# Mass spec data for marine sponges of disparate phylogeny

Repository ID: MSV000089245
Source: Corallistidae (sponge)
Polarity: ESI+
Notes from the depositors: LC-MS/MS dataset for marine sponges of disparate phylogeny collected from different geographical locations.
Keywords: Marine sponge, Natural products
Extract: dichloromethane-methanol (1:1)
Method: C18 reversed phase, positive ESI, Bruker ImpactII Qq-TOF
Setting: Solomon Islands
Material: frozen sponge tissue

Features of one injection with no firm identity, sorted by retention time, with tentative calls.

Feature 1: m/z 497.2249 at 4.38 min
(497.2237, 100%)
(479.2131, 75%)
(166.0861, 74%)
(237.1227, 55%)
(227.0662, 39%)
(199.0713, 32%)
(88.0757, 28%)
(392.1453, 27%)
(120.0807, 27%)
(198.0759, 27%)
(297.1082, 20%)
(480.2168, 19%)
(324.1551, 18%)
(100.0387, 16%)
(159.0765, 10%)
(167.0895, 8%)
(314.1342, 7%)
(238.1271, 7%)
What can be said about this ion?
Neutral losses: H2O to 479.2131. Small ions: 120.0807 C8H10N+, 88.0757 C4H10NO+. Tentative formulas, best first: C27H33N2O7+ (95% of fragment height). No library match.

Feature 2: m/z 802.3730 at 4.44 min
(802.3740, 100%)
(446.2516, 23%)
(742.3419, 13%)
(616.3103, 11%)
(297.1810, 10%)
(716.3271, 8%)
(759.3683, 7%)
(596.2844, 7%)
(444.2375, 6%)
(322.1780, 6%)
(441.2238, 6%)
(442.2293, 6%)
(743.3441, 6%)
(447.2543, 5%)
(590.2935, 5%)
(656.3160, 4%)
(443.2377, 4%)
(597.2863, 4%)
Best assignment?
Neutral losses: HNCO to 759.3683, C6H10O4 to 656.3160. Formula: undetermined. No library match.

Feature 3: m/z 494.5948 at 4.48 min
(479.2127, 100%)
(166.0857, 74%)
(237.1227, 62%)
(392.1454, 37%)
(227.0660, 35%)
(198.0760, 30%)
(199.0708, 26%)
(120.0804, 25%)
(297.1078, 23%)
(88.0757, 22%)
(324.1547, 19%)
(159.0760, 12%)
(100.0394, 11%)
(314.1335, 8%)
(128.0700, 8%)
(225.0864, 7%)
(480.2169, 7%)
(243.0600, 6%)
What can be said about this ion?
Small ions: 120.0804 C8H10N+, 100.0394 C4H6NO2+, 88.0757 C4H10NO+. Formula: undetermined. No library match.
